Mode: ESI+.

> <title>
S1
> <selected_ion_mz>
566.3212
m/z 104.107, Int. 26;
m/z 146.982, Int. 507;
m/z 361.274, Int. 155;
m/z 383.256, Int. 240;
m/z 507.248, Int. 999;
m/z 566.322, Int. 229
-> Likely the lipid LPC 20:4 (C28H50NO7P, [M+Na]+). RT = 390 s.
Assigned peaks: 566.322 precursor; 507.248 C25H41NaO7P+ (loss of C3H9N); 361.274 C23H37O3+; 146.982 C2H5NaO4P+

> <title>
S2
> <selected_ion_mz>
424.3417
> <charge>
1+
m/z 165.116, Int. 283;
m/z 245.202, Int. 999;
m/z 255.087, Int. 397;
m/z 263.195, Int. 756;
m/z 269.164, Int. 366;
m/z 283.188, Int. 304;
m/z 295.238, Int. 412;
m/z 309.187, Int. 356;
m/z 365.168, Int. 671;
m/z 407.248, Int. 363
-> Best ion formula, uncertain: C25H46NO4+. RT = 398 s

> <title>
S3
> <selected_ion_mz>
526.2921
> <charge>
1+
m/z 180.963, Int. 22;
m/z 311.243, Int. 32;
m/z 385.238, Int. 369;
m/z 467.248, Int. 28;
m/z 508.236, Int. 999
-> Best ion formula, uncertain: C27H45NO7P+. This scan alone may not settle the call. Some main peaks are unassigned, so the spectrum may be mixed. RT = 402 s

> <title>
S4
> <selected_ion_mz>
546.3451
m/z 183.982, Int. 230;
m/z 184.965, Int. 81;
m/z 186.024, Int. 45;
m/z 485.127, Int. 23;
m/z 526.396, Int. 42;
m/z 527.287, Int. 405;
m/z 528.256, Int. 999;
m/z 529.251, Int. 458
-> Best ion formula, uncertain: C28H51NO7P+. The selected precursor is its M+2 isotope peak. RT = 405 s

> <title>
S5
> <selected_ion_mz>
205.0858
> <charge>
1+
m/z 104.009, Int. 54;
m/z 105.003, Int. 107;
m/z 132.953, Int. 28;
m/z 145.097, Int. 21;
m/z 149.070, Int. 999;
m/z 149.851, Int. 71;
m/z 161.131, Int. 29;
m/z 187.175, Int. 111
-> Best ion formula, uncertain: C12H13O3+. This scan alone may not settle the call. Some main peaks are unassigned, so the spectrum may be mixed. RT = 409 s

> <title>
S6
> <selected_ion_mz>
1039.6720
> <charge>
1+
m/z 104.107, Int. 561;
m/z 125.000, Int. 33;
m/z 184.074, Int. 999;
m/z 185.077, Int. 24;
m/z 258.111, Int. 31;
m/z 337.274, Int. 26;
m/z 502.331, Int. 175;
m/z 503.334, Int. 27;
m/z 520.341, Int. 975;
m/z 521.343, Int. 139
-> Best ion formula, uncertain: C52H101N2O14P2+. Likely class: Glycerophospholipids. RT = 410 s.
Assigned peaks: 184.074 C5H15NO4P+; 104.107 C5H14NO+

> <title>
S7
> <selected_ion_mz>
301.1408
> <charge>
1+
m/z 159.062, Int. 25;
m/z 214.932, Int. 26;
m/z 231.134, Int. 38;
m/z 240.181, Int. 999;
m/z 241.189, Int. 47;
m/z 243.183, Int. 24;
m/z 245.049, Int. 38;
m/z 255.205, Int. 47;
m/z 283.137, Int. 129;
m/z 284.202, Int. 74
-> Best ion formula, uncertain: C16H22NaO4+. This scan alone may not settle the call. RT = 412 s

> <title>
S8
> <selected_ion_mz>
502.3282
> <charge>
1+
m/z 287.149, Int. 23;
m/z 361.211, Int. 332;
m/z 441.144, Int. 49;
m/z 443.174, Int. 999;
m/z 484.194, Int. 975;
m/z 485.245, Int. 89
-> Best ion formula, uncertain: C26H49NO6P+. This scan alone may not settle the call. RT = 413 s

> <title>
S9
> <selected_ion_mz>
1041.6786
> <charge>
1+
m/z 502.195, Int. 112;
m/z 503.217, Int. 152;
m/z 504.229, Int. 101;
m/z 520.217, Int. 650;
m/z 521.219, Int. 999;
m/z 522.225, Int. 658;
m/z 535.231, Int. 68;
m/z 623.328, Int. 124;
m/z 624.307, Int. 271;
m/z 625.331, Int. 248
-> Best ion formula, uncertain: C52H101N2O14P2+. The selected precursor is its M+2 isotope peak. RT = 414 s

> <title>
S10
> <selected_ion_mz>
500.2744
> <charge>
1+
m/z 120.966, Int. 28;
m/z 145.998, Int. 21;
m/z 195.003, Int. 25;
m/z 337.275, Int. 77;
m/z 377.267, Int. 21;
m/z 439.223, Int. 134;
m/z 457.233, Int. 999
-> Tentatively the lipid LPE 18:2 (C23H44NO7P, [M+Na]+). RT = 424 s.
Assigned peaks: 457.233 C21H39NaO7P+ (loss of C2H5N); 439.223 C21H37NaO6P+ (loss of C2H7NO); 337.275 C21H37O3+ (loss of C2H7NNaO4P)

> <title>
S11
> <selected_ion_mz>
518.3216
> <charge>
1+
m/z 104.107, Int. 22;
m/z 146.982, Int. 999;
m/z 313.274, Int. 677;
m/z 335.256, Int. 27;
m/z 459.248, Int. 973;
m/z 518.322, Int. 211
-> Tentatively the lipid LPC 16:0 (C24H50NO7P, [M+Na]+). RT = 432 s.
Assigned peaks: 518.322 precursor; 459.248 C21H41NaO7P+ (loss of C3H9N); 313.274 C19H37O3+; 146.982 C2H5NaO4P+

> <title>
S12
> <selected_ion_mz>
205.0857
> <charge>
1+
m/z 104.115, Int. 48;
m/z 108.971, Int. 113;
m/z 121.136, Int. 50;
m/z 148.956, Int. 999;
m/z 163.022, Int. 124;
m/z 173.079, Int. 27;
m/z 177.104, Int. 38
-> Best ion formula, uncertain: C12H13O3+. This scan alone may not settle the call. Some main peaks are unassigned, so the spectrum may be mixed. RT = 433 s

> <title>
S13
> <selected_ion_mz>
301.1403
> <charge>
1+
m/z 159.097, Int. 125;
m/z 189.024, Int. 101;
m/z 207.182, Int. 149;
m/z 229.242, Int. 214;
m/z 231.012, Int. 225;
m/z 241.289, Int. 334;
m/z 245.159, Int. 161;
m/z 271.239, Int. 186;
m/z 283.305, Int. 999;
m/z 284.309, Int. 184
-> The ion is C16H22NaO4+. This ion alone may not settle the call. RT = 435 s

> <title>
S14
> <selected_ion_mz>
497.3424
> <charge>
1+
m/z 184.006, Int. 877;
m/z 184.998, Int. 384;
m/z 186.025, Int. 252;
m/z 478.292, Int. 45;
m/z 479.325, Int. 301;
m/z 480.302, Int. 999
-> Best ion formula, uncertain: C24H51NO7P+. The selected precursor is its M+1 isotope peak. RT = 436 s

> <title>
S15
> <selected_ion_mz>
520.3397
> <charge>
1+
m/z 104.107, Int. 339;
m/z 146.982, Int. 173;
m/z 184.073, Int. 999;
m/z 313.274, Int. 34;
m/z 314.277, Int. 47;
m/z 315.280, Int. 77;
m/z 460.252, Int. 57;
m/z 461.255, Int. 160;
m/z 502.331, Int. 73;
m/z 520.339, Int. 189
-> Tentatively the lipid LPC 18:2 (C26H50NO7P, [M+H]+). RT = 436 s.
Assigned peaks: 520.339 precursor; 502.331 C26H49NO6P+ (loss of H2O); 184.073 C5H15NO4P+; 104.107 C5H14NO+

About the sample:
Organism or sample type: Homo sapiens
Instrument: LTQ Velos ETD
Study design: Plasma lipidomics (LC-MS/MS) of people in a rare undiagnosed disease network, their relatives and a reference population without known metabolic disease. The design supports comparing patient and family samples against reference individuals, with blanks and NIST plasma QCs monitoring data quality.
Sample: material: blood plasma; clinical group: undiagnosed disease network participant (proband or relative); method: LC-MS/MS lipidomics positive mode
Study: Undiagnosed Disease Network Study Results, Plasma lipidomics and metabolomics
